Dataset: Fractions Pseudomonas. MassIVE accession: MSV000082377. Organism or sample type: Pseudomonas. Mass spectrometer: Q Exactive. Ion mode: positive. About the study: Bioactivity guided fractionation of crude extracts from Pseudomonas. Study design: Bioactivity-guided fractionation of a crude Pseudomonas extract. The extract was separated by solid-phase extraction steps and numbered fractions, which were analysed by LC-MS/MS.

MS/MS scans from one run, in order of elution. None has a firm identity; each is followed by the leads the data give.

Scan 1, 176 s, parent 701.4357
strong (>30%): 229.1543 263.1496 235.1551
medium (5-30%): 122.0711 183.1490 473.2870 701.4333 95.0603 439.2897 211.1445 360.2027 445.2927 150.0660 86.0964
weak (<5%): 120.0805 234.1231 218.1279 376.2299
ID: Ion formula probably C35H57N8O7+. This scan alone may not settle the call. (p = 0.72).
Peak assignments: m/z 86.0964 C5H12N+; m/z 95.0603 C5H7N2+; m/z 122.0711 C6H8N3+; m/z 150.0660 C7H8N3O+; m/z 183.1490 C10H19N2O+; m/z 211.1445 C11H19N2O2+; m/z 229.1543 C11H21N2O3+; m/z 701.4333 precursor

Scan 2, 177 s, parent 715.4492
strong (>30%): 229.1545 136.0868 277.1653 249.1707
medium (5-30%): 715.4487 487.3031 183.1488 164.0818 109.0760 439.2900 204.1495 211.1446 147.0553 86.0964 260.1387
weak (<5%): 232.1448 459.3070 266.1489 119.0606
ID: Small ions: 136.0868 C7H10N3+, 109.0760 C6H9N2+, 86.0964 C5H12N+.

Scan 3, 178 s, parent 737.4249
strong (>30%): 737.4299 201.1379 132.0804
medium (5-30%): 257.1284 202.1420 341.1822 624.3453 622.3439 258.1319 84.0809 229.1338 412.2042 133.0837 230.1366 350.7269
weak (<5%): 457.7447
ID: Small ions: 132.0804 C9H10N+, 84.0809 C5H10N+. Commonly read as 84.0809 (lysine or pipecolate immonium), though other structures fit.

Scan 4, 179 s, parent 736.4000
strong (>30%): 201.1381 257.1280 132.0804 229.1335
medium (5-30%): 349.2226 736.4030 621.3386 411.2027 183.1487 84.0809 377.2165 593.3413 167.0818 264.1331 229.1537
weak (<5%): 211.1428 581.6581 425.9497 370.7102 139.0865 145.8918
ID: Ion formula probably C38H54N7O8+. (p = 0.58).
Peak assignments: m/z 84.0809 C5H10N+; m/z 132.0804 C9H10N+; m/z 167.0818 C8H11N2O2+; m/z 183.1487 C10H19N2O+; m/z 201.1381 C13H17N2+; m/z 229.1335 C14H17N2O+; m/z 229.1537 C11H21N2O3+; m/z 257.1280 C15H17N2O2+; m/z 264.1331 C13H18N3O3+; m/z 736.4030 precursor

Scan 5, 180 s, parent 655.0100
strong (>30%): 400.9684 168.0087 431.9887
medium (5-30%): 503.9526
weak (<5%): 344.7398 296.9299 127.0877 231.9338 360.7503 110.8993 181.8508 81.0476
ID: Reads as inorganic or metal-containing ion. (p = 0.65)

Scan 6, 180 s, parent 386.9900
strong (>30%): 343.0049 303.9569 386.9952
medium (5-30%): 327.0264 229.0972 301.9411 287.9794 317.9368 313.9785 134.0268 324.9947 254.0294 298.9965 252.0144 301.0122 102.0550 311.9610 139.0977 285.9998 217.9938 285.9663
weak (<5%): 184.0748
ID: Small ions: 139.0977 C6H11N4+, 102.0550 C4H8NO2+.

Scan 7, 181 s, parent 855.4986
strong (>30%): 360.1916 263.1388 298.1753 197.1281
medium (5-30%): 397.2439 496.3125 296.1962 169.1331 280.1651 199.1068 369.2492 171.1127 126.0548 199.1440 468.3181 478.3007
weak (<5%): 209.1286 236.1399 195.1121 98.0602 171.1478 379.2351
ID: Tentatively CC(C)C(NC(=O)C(NC(=O)C1CCCN1C(=O)C(N)C(C)O)C(C)C)C(=O)NC(C(=O)N1CCCC1C(=O)N1CCCC1C(=O)NC(Cc1ccccc1)C(=O)O)C(C)C or a related isomer (C43H66N8O10, [M+H]+). Likely class: Polypeptides. (p = 0.64).
Structure candidates for C43H66N8O10 [M+H]+, most likely first: CC(C)C(NC(=O)C(NC(=O)C1CCCN1C(=O)C(N)C(C)O)C(C)C)C(=O)NC(C(=O)N1CCCC1C(=O)N1CCCC1C(=O)NC(Cc1ccccc1)C(=O)O)C(C)C: 0.64; none of these: 0.36
Peak assignments: m/z 126.0548 C6H8NO2+; m/z 169.1331 C9H17N2O+; m/z 171.1127 C8H15N2O2+; m/z 197.1281 C10H17N2O2+; m/z 199.1068 C9H15N2O3+; m/z 199.1440 C10H19N2O2+; m/z 263.1388 C14H19N2O3+; m/z 280.1651 C14H22N3O3+; m/z 296.1962 C15H26N3O3+; m/z 298.1753 C14H24N3O4+

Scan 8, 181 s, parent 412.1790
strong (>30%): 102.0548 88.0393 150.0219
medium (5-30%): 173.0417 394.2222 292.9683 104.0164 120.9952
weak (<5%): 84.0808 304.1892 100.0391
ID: Ion formula probably C20H30NO6S+. This ion alone may not settle the call. (p = 0.65).
Peak assignments: m/z 88.0393 C3H6NO2+; m/z 102.0548 C4H8NO2+; m/z 104.0164 C3H6NOS+; m/z 120.9952 C3H5O3S+; m/z 150.0219 C4H8NO3S+; m/z 173.0417 C11H9S+

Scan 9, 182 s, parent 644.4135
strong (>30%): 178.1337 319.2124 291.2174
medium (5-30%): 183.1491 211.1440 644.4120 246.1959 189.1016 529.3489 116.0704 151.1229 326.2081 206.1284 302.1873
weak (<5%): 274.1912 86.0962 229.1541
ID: Small ions: 151.1229 C9H15N2+, 116.0704 C5H10NO2+.

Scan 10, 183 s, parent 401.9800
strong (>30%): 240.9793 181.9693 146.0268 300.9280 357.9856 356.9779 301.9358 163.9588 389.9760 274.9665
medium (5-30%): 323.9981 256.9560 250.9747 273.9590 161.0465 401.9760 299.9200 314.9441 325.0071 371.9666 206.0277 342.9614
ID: Reads as inorganic or metal-containing ion. (p = 0.65)

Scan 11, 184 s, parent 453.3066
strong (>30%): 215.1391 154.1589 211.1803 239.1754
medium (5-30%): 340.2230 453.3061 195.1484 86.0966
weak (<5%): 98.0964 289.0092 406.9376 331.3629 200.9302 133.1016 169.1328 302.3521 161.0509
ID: C23H41N4O5+; most likely C23H40N4O5 as [M+H]+. No structure assigned. (p = 0.73).
Peak assignments: m/z 86.0966 C5H12N+; m/z 98.0964 C6H12N+; m/z 154.1589 C10H20N+; m/z 195.1484 C11H19N2O+; m/z 211.1803 C12H23N2O+; m/z 215.1391 C10H19N2O3+; m/z 239.1754 C13H23N2O2+; m/z 340.2230 C17H30N3O4+; m/z 453.3061 precursor

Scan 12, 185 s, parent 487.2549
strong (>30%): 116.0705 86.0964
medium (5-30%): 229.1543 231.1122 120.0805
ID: Ion formula probably C25H35N4O6+. (p = 0.66).
Structure candidates for C25H34N4O6 [M+H]+, most likely first: CC(C)CC(NC(=O)C(Cc1ccccc1)NC(=O)C1CCC(=O)N1)C(=O)N1CCCC1C(=O)O (in silico): 0.14; none of these: 0.86
Peak assignments: m/z 86.0964 C5H12N+; m/z 116.0705 C5H10NO2+; m/z 120.0805 C8H10N+; m/z 229.1543 C11H21N2O3+; m/z 231.1122 C13H15N2O2+

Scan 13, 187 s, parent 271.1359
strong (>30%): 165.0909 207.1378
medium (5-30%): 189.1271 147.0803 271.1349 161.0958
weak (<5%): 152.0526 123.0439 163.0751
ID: Candidate ion formulas, none certain: C14H23O3S+ (91% of fragment height). If C14H23O3S+: main product ions: 207.1378 C13H19O2+, 189.1271 C13H17O+, 165.0909 C10H13O2+, 161.0958 C11H13O+, 147.0803 C10H11O+.

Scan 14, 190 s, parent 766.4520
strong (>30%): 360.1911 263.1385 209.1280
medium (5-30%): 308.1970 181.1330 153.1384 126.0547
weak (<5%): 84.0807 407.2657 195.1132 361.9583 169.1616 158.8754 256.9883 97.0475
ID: C40H60N7O8+; most likely C40H59N7O8 as [M+H]+. No structure assigned. (p = 0.73).
Peak assignments: m/z 84.0807 C5H10N+; m/z 126.0547 C6H8NO2+; m/z 153.1384 C9H17N2+; m/z 181.1330 C10H17N2O+; m/z 209.1280 C11H17N2O2+; m/z 263.1385 C14H19N2O3+; m/z 308.1970 C16H26N3O3+

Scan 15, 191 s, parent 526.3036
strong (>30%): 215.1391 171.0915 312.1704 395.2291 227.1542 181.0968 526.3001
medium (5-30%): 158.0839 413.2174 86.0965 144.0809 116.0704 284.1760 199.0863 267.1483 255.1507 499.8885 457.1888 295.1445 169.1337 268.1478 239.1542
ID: Ion formula probably C28H40N5O5+. (p = 0.68).
Peak assignments: m/z 86.0965 C5H12N+; m/z 116.0704 C5H10NO2+; m/z 144.0809 C10H10N+; m/z 158.0839 C10H10N2+•; m/z 169.1337 C9H17N2O+; m/z 171.0915 C11H11N2+; m/z 181.0968 C9H13N2O2+; m/z 199.0863 C12H11N2O+; m/z 215.1391 C10H19N2O3+; m/z 227.1542 C15H19N2+; m/z 239.1542 C16H19N2+; m/z 267.1483 C17H19N2O+; m/z 284.1760 C17H22N3O+; m/z 295.1445 C18H19N2O2+; m/z 312.1704 C18H22N3O2+; m/z 395.2291 C19H31N4O5+; m/z 413.2174 C22H29N4O4+; m/z 526.3001 precursor
